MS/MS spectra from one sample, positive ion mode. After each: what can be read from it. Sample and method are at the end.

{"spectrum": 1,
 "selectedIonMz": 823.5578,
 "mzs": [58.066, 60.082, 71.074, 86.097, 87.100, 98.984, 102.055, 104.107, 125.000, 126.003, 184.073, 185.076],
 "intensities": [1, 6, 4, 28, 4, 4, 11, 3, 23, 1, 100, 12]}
Small ions: 102.055 C4H8NO2+, 86.097 C5H12N+, 60.082 C3H10N+. The spectrum may be mixed. Retention time: 372 s. Collision energy 40.

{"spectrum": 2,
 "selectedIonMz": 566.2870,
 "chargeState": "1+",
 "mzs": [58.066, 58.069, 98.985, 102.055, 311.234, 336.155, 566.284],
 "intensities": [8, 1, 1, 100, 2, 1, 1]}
Small ions: 102.055 C4H8NO2+, 58.066 C3H8N+. Retention time: 372 s. Collision energy 40.

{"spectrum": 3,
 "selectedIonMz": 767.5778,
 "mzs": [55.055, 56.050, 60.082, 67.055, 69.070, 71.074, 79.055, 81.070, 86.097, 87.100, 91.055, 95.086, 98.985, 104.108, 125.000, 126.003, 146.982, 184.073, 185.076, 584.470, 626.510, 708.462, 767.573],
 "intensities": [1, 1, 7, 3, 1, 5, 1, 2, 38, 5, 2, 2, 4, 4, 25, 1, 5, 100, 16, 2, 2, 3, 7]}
The ion is C44H81NO7P+. Likely class: Glycerophospholipids. The selected precursor is its M+1 isotope peak. Confidence 0.97. Retention time: 373 s. Collision energy 40.

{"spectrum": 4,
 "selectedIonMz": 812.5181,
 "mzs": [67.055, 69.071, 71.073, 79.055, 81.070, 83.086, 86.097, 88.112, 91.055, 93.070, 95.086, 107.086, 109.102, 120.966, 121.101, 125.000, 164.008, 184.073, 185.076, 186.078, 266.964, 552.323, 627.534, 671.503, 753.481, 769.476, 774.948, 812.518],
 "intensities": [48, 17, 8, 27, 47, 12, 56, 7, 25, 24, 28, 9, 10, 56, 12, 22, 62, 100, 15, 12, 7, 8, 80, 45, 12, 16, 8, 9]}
Tentative composition C45H76NNaO8P+. Another ion of the same compound would help confirm this. Confidence 0.79. Retention time: 373 s. Collision energy 40.
Peak formulas, by exact mass: 812.518 = precursor | 769.476 = C43H71NaO8P+ (loss of C2H5N) | 671.503 = C43H68NaO4+ (loss of C2H8NO4P) | 552.323 = C31H48NNaO4P+ | 164.008 = C2H8NNaO4P+ | 121.101 = C9H13+ | 109.102 = C8H13+ | 107.086 = C8H11+ | 95.086 = C7H11+ | 93.070 = C7H9+ | 91.055 = C7H7+ | 88.112 = C5H14N+ | 86.097 = C5H12N+ | 83.086 = C6H11+ | 81.070 = C6H9+ | 79.055 = C6H7+ | 69.071 = C5H9+ | 67.055 = C5H7+

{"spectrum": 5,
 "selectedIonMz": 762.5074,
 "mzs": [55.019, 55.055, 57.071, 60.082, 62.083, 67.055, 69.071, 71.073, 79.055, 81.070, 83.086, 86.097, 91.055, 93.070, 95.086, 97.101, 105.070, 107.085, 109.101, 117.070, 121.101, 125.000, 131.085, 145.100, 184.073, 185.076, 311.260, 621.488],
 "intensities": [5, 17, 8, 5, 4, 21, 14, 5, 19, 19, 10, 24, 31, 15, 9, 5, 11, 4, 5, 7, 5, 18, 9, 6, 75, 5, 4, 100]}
Tentative composition C41H74NNaO8P+. Likely class: Glycerophospholipids. Another ion of the same compound would help confirm this. Confidence 0.90. Retention time: 373 s. Collision energy 40.
Peak formulas, by exact mass: 311.260 = C19H35O3+ | 131.085 = C10H11+ | 121.101 = C9H13+ | 117.070 = C9H9+ | 109.101 = C8H13+ | 107.085 = C8H11+ | 105.070 = C8H9+ | 97.101 = C7H13+ | 95.086 = C7H11+ | 93.070 = C7H9+ | 91.055 = C7H7+ | 86.097 = C5H12N+ | 83.086 = C6H11+ | 81.070 = C6H9+ | 79.055 = C6H7+ | 69.071 = C5H9+ | 67.055 = C5H7+ | 60.082 = C3H10N+ | 57.071 = C4H9+ | 55.055 = C4H7+ | 55.019 = C3H3O+

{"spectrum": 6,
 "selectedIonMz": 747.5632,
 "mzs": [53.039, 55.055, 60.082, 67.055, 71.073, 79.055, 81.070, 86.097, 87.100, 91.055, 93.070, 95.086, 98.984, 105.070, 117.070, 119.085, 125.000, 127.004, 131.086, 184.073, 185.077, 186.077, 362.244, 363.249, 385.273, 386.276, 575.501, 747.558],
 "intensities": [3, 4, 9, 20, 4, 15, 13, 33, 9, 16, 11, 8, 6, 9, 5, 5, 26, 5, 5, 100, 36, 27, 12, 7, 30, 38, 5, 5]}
Tentatively the lipid PC 32:2 (C40H76NO8P, [M+NH4]+). Confidence 0.59. The spectrum may be mixed. Retention time: 373 s. Collision energy 40.
Peak formulas, by exact mass: 747.558 = precursor | 184.073 = C5H15NO4P+ | 131.086 = C10H11+ | 125.000 = C2H6O4P+ | 119.085 = C9H11+ | 117.070 = C9H9+ | 105.070 = C8H9+ | 98.984 = H4O4P+ | 95.086 = C7H11+ | 93.070 = C7H9+ | 91.055 = C7H7+ | 86.097 = C5H12N+ | 81.070 = C6H9+ | 79.055 = C6H7+ | 67.055 = C5H7+ | 60.082 = C3H10N+ | 55.055 = C4H7+

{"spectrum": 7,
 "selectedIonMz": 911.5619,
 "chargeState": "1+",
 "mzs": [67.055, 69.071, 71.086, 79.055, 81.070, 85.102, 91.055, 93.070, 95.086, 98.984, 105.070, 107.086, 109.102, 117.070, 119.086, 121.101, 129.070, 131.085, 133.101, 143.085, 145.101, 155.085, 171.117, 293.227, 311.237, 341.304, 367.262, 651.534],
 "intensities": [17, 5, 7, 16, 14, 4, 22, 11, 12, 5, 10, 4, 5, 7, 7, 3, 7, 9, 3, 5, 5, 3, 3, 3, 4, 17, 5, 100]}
[M+H]+ of PI 40:6, C49H83O13P. A better scan would help confirm this. Confidence 0.90. Retention time: 374 s. Collision energy 40.
Peak formulas, by exact mass: 367.262 = C18H40O5P+ | 341.304 = C21H41O3+ | 145.101 = C11H13+ | 131.085 = C10H11+ | 129.070 = C10H9+ | 119.086 = C9H11+ | 117.070 = C9H9+ | 109.102 = C8H13+ | 105.070 = C8H9+ | 98.984 = H4O4P+ | 95.086 = C7H11+ | 93.070 = C7H9+ | 91.055 = C7H7+ | 85.102 = C6H13+ | 81.070 = C6H9+ | 79.055 = C6H7+ | 71.086 = C5H11+ | 69.071 = C5H9+ | 67.055 = C5H7+

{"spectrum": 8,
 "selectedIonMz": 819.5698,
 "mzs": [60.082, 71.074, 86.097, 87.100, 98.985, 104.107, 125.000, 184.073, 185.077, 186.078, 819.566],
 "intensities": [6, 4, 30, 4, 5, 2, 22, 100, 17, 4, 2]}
Small ions: 86.097 C5H12N+, 60.082 C3H10N+. Retention time: 374 s. Collision energy 40.

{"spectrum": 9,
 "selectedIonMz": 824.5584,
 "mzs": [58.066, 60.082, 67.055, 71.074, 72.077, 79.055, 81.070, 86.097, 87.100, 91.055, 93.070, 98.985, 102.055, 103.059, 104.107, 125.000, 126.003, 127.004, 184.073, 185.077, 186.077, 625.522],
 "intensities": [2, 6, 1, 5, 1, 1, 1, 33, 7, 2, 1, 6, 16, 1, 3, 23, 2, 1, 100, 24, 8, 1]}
Small ions: 102.055 C4H8NO2+, 86.097 C5H12N+, 60.082 C3H10N+. The spectrum may be mixed. Retention time: 375 s. Collision energy 40.

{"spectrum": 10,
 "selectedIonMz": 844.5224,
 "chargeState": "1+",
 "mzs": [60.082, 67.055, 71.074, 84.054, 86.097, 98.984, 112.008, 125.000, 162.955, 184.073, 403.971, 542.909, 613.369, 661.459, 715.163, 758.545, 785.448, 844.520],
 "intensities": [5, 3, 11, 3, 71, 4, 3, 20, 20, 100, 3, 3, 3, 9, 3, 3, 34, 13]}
Probably PC 38:6, C46H80NO8P, as [M+K]+. Another ion of the same compound would help confirm this. Confidence 0.86. Retention time: 375 s. Collision energy 40.
Peak formulas, by exact mass: 844.520 = precursor | 86.097 = C5H12N+ | 60.082 = C3H10N+

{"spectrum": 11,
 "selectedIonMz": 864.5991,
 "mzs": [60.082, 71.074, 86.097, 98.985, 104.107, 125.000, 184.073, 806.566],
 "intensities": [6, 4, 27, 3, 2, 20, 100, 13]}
Small ions: 86.097 C5H12N+, 60.082 C3H10N+. The spectrum may be mixed. Retention time: 376 s. Collision energy 40.

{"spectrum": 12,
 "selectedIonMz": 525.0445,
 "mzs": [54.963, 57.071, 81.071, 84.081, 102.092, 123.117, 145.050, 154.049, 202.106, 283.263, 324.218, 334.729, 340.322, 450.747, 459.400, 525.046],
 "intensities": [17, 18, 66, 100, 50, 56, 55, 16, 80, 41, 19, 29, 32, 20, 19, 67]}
Small ions: 123.117 C9H15+, 84.081 C5H10N+, 81.071 C6H9+, 57.071 C4H9+. Possible markers: 84.081 (lysine or pipecolate immonium). Retention time: 376 s. Collision energy 40.

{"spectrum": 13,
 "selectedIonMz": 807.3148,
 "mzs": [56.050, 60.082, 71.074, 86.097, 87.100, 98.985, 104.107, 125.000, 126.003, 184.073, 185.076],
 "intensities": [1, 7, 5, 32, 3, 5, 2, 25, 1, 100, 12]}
Small ions: 86.097 C5H12N+, 60.082 C3H10N+. The spectrum may be mixed. Retention time: 377 s. Collision energy 40.

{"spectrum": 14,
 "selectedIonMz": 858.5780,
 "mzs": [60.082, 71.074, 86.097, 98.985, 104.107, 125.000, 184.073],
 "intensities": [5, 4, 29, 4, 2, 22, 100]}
Tentative composition C46H85NO11P+. Likely class: Glycerophospholipids. Confidence 0.80. The spectrum may be mixed. Retention time: 377 s. Collision energy 40.
Peak formulas, by exact mass: 184.073 = C5H15NO4P+ | 125.000 = C2H6O4P+ | 86.097 = C5H12N+ | 60.082 = C3H10N+

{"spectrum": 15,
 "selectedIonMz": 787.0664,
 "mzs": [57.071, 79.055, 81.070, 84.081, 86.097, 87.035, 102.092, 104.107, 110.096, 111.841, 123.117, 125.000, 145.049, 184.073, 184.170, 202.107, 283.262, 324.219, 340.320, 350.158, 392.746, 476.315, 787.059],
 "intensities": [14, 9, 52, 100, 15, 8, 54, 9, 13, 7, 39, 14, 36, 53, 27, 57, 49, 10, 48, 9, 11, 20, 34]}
Small ions: 123.117 C9H15+, 110.096 C7H12N+, 104.107 C5H14NO+, 86.097 C5H12N+, 84.081 C5H10N+, 81.070 C6H9+, 79.055 C6H7+, 57.071 C4H9+. Possible markers: 84.081 (lysine or pipecolate immonium). Retention time: 377 s. Collision energy 40.

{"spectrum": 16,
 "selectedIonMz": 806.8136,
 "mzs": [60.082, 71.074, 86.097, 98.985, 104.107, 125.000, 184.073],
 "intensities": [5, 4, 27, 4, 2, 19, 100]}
Small ions: 86.097 C5H12N+, 60.082 C3H10N+. The spectrum may be mixed. Retention time: 378 s. Collision energy 40.

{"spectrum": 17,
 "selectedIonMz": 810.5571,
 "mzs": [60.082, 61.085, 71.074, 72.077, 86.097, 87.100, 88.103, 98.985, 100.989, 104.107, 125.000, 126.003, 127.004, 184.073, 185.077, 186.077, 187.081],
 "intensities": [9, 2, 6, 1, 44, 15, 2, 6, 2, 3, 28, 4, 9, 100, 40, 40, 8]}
Tentative composition C45H81NO9P+. The spectrum may be mixed. Retention time: 378 s. Collision energy 40.
Peak formulas, by exact mass: 186.077 = C8H12NO4+ | 184.073 = C5H15NO4P+ | 125.000 = C2H6O4P+ | 98.985 = H4O4P+ | 86.097 = C5H12N+ | 60.082 = C3H10N+

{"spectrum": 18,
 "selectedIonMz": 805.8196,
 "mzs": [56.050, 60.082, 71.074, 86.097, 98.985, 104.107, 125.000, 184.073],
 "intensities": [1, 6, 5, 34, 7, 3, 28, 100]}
Small ions: 86.097 C5H12N+, 60.082 C3H10N+. The spectrum may be mixed. Retention time: 378 s. Collision energy 40.

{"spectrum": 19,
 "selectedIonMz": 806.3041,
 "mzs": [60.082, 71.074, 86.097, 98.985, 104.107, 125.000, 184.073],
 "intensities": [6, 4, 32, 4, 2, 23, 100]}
Small ions: 86.097 C5H12N+, 60.082 C3H10N+. The spectrum may be mixed. Retention time: 379 s. Collision energy 40.

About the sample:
Organism: Mus musculus
Mass spectrometer: Thermo Q Exactive Plus Orbitrap
Run details: method: positive ion mode, reversed phase C18; time: 3 days post-surgery; treatment: transverse aortic constriction; genotype: Fgf21 floxed control (wild type); material: heart; timepoint: 3 Days
Title: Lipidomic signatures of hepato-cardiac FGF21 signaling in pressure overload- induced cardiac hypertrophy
